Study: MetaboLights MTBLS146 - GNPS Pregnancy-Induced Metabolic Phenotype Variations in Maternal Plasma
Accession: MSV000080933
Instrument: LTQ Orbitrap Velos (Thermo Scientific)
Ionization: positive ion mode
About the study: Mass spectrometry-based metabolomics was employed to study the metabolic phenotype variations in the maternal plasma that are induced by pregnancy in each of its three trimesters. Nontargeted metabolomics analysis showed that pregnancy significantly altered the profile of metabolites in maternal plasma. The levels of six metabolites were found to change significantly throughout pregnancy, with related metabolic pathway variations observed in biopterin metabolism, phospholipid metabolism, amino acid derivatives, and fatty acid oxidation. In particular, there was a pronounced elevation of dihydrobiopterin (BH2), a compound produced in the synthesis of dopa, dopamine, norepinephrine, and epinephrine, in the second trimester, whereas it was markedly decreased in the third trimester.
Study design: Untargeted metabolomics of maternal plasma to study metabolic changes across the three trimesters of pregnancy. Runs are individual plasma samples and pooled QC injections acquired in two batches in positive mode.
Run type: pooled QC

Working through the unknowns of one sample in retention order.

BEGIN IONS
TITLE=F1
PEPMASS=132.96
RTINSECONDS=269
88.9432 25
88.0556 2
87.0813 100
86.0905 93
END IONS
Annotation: Likely inorganic or metal-containing ion. A better scan would help confirm this. Confidence 0.78.

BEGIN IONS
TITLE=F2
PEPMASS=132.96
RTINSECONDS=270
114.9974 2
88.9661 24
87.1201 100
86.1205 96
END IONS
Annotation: Likely inorganic or metal-containing ion. A better scan would help confirm this. Confidence 0.78.

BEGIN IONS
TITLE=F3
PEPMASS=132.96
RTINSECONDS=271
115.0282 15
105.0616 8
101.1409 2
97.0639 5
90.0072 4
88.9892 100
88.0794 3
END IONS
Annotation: Likely inorganic or metal-containing ion. A better scan would help confirm this. Confidence 0.78.

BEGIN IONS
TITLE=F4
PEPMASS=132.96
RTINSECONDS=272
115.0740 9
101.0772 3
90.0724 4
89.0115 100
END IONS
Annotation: Likely inorganic or metal-containing ion. A better scan would help confirm this. Confidence 0.78.

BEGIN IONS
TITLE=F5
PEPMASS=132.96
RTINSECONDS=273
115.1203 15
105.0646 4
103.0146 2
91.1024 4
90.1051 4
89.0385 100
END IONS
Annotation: Likely inorganic or metal-containing ion. A better scan would help confirm this. Confidence 0.78.

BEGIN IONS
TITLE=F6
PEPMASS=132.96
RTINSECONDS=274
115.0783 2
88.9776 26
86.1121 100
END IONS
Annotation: Likely inorganic or metal-containing ion. A better scan would help confirm this. Confidence 0.78.

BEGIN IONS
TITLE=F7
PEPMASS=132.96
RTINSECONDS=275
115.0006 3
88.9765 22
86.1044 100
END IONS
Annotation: Likely inorganic or metal-containing ion. A better scan would help confirm this. Confidence 0.78.

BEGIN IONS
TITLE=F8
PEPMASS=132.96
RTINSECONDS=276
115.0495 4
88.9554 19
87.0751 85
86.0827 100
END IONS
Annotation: Likely inorganic or metal-containing ion. A better scan would help confirm this. Confidence 0.78.

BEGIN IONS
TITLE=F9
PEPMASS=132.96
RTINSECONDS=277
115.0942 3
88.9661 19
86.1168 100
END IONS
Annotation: Likely inorganic or metal-containing ion. A better scan would help confirm this. Confidence 0.78.

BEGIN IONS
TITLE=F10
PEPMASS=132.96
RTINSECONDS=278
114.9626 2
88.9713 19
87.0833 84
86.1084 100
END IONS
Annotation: Likely inorganic or metal-containing ion. A better scan would help confirm this. Confidence 0.78.

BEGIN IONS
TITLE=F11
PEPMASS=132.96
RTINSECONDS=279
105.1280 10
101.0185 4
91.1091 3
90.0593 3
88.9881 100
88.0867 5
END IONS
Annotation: Likely inorganic or metal-containing ion. A better scan would help confirm this. Confidence 0.78.

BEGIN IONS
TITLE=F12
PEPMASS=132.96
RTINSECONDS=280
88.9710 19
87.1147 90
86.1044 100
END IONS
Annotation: Likely inorganic or metal-containing ion. A better scan would help confirm this. Confidence 0.78.

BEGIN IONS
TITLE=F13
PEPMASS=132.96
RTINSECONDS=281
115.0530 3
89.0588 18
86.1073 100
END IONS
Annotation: Likely inorganic or metal-containing ion. A better scan would help confirm this. Confidence 0.78.

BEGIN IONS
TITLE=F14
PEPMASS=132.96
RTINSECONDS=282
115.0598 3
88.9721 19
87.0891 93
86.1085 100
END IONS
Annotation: Likely inorganic or metal-containing ion. A better scan would help confirm this. Confidence 0.78.

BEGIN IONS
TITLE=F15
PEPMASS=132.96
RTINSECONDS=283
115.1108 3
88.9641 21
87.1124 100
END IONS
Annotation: Likely inorganic or metal-containing ion. A better scan would help confirm this. Confidence 0.78.

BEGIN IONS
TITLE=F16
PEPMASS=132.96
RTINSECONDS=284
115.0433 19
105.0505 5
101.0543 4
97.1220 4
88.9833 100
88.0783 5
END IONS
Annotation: Likely inorganic or metal-containing ion. A better scan would help confirm this. Confidence 0.78.

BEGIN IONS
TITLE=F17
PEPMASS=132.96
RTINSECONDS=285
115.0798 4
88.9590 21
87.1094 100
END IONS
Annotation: Likely inorganic or metal-containing ion. A better scan would help confirm this. Confidence 0.78.

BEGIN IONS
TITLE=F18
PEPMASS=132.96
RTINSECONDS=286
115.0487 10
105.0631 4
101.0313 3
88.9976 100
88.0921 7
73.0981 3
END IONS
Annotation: Likely inorganic or metal-containing ion. A better scan would help confirm this. Confidence 0.78.

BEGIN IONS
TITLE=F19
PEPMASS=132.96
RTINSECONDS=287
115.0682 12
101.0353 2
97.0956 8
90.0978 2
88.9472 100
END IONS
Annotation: Likely inorganic or metal-containing ion. A better scan would help confirm this. Confidence 0.78.

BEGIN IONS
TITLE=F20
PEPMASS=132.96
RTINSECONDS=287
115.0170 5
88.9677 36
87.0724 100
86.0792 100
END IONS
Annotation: Likely inorganic or metal-containing ion. A better scan would help confirm this. Confidence 0.78.

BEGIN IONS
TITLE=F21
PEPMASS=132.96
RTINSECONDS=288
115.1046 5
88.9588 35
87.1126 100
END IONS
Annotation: Likely inorganic or metal-containing ion. A better scan would help confirm this. Confidence 0.78.

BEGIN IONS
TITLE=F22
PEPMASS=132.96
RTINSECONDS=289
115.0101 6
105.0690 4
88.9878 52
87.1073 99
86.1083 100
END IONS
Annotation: Likely inorganic or metal-containing ion. A better scan would help confirm this. Confidence 0.78.

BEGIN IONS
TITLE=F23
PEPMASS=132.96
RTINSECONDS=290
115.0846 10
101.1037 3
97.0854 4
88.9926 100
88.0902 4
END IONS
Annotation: Likely inorganic or metal-containing ion. A better scan would help confirm this. Confidence 0.78.

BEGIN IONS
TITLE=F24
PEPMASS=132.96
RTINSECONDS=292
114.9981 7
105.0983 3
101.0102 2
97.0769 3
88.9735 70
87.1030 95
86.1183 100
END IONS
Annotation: Likely inorganic or metal-containing ion. A better scan would help confirm this. Confidence 0.78.

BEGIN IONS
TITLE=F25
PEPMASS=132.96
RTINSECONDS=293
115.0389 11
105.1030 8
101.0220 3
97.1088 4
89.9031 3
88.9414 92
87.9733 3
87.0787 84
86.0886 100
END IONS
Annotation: Likely inorganic or metal-containing ion. A better scan would help confirm this. Confidence 0.78.

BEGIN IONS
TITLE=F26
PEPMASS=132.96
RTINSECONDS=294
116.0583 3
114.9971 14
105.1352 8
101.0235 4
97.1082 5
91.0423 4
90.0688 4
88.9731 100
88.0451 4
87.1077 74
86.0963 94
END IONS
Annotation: Likely inorganic or metal-containing ion. A better scan would help confirm this. Confidence 0.78.

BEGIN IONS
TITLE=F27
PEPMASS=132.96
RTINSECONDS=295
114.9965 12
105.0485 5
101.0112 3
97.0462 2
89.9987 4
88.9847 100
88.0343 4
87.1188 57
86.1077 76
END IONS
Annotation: Likely inorganic or metal-containing ion. A better scan would help confirm this. Confidence 0.78.

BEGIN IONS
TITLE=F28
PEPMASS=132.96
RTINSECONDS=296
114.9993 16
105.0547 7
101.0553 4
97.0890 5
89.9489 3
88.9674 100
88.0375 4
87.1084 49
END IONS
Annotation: Likely inorganic or metal-containing ion. A better scan would help confirm this. Confidence 0.78.

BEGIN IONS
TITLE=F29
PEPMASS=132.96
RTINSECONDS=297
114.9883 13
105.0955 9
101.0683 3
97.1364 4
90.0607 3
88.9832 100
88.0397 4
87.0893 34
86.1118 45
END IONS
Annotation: Likely inorganic or metal-containing ion. A better scan would help confirm this. Confidence 0.78.
